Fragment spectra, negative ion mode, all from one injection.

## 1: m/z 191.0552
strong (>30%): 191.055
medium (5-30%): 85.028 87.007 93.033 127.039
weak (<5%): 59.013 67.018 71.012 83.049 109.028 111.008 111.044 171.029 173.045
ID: Neutral losses: CH2O2 + H2O to 127.039, C5H8O4 to 59.013. Collision energy 27.5.

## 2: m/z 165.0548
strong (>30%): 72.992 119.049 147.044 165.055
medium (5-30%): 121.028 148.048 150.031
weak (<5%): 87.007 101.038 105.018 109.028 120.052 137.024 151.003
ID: Neutral losses: H2O to 147.044, CH2O2 to 119.049. By mass alone: 150.031 C6H4N3O2-. Collision energy 27.5.

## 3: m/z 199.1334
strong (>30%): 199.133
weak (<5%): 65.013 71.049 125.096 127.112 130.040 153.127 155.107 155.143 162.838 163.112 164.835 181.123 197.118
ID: Neutral losses: H2O to 181.123, 2 H2O to 163.112, CO2 to 155.143, CH2O2 to 153.127. Collision energy 27.5.

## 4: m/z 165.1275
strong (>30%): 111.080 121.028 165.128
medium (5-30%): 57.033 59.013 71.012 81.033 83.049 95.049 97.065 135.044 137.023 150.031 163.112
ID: Neutral losses: C5H8 to 97.065. Collision energy 27.5.

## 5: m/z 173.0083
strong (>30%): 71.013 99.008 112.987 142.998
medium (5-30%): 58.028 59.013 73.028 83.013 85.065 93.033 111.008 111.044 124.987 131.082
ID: Neutral losses: CH2O to 142.998, C2H4O2 to 112.987, C2H2O3 to 99.008. Collision energy 27.5.

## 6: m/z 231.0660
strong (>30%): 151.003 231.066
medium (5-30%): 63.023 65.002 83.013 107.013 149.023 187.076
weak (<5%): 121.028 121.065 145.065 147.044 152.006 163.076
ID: C13H11O4-; most likely C13H12O4 as [M-H]-. No structure assigned. Collision energy 27.5.

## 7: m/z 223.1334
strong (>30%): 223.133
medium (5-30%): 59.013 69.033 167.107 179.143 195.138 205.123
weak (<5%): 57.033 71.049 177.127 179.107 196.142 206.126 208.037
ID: Neutral losses: H2O to 205.123, CO to 195.138, CO2 to 179.143. Collision energy 27.5.

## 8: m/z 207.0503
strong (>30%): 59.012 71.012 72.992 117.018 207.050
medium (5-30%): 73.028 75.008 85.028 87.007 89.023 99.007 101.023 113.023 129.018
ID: Best ion formula, uncertain: C7H11O7-. The call may need more than this one scan. Collision energy 27.5.

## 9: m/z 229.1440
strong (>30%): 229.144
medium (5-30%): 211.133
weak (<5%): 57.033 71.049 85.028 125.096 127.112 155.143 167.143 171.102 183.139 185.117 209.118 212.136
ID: Neutral losses: H2O to 211.133, CH2O2 to 183.139, C2H2O3 to 155.143. Collision energy 27.5.

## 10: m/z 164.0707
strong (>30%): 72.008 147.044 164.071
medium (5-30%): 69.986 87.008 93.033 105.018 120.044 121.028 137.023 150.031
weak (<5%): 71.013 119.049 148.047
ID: Neutral losses: NH3 to 147.044. Collision energy 27.5.

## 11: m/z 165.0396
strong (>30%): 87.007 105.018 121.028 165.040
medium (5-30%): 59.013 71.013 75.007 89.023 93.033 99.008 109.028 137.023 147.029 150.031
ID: Neutral losses: C2H4O2 to 105.018. Collision energy 27.5.

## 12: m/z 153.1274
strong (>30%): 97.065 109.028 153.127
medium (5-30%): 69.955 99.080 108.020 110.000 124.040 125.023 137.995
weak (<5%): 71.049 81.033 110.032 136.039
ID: Neutral losses: C4H8 to 97.065. Collision energy 27.5.

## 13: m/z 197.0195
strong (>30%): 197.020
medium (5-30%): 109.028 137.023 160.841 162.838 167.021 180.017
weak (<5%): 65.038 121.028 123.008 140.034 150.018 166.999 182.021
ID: Best ion formula, uncertain: C7H5N2O5-. The call may need more than this one scan. Collision energy 27.5.

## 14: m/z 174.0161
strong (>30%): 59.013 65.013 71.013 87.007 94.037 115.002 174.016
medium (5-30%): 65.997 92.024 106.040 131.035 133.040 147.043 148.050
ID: Formula candidates: C4H4N3O5- 0.20. Collision energy 27.5.

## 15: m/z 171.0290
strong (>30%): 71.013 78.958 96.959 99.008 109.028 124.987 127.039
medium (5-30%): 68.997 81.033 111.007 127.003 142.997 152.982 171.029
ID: Neutral losses: C2H4 to 142.997, CO2 to 127.039, C2H6O to 124.987, C2H4O2 to 111.007. Collision energy 27.5.

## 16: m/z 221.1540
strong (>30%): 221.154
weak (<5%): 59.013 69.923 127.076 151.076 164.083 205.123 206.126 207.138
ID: Ion formula C14H21O2-; adduct and structure open. Collision energy 27.5.

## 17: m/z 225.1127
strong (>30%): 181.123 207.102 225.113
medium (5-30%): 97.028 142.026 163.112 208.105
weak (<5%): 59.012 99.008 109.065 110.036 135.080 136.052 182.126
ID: Best ion formula, uncertain: C12H17O4-. The call may need more than this one scan. (p = 0.63). Collision energy 27.5.
Annotated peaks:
- 225.113 = C12H17O4- (precursor)
- 207.102 = C12H15O3- (loss of H2O)

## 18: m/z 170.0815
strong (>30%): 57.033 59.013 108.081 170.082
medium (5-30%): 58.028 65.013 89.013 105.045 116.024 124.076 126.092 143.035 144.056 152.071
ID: Neutral losses: CO2 to 126.092, CH2O2 to 124.076. Collision energy 27.5.

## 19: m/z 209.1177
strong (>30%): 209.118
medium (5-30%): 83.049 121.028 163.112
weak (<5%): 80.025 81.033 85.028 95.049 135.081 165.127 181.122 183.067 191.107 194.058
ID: Neutral losses: H2O to 191.107, CO2 to 165.127, CH2O2 to 163.112. Collision energy 27.5.

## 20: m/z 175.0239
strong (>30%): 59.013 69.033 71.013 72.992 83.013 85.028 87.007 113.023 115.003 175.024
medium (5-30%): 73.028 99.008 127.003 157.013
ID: Best ion formula, uncertain: C6H7O6-. Collision energy 27.5.

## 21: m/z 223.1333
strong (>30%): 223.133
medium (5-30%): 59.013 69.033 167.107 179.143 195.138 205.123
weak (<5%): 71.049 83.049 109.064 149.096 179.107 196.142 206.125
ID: Neutral losses: H2O to 205.123, CO to 195.138, CO2 to 179.143. Collision energy 27.5.

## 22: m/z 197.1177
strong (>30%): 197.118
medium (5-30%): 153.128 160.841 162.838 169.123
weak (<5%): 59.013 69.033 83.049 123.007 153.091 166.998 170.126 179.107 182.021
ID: Neutral losses: H2O to 179.107, CO to 169.123, CO2 to 153.128. Collision energy 27.5.

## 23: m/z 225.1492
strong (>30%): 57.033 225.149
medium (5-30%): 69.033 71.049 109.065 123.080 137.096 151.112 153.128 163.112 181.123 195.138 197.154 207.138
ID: Best ion formula, uncertain: C13H21O3-. The call may need more than this one scan. Collision energy 27.5.

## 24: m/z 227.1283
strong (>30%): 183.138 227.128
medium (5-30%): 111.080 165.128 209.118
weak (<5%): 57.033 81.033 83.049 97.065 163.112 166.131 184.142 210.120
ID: Neutral losses: H2O to 209.118, CO2 to 183.138. Collision energy 27.5.

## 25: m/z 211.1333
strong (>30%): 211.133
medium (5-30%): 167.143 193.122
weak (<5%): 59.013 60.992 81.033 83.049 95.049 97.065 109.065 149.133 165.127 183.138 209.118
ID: Neutral losses: H2O to 193.122, CO to 183.138, CO2 to 167.143, CH2O2 to 165.127. Collision energy 27.5.

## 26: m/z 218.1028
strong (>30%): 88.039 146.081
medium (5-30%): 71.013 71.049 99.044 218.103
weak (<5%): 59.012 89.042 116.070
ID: [M-H]- of C9H17NO5: pantothenic acid, CC(C)(CO)C(O)C(=O)NCCC(=O)O. Collision energy 27.5.

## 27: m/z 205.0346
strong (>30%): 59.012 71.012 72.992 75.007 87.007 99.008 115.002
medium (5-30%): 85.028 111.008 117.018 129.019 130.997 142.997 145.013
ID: Best ion formula, uncertain: C7H9O7-. The call may need more than this one scan. Collision energy 27.5.

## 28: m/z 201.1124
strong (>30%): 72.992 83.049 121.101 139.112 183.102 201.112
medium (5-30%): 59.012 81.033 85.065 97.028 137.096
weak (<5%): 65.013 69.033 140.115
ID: Neutral losses: H2O to 183.102, CH2O2 + H2O to 137.096. Collision energy 27.5.

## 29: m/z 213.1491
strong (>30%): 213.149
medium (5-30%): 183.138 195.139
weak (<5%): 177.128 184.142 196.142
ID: C12H21O3-; most likely C12H22O3 as [M-H]-. No structure assigned. (p = 1.00). Collision energy 27.5.
Annotated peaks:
- 213.149 = C12H21O3- (precursor)
- 195.139 = C12H19O2- (loss of H2O)
- 183.138 = C11H19O2- (loss of CH2O)

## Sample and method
Organism listed for the study: Wisteria sinensis
Instrument: Q Exactive
Title: Reference metabolome of Wisteria sinensis, several tissues, redundant spectra removed
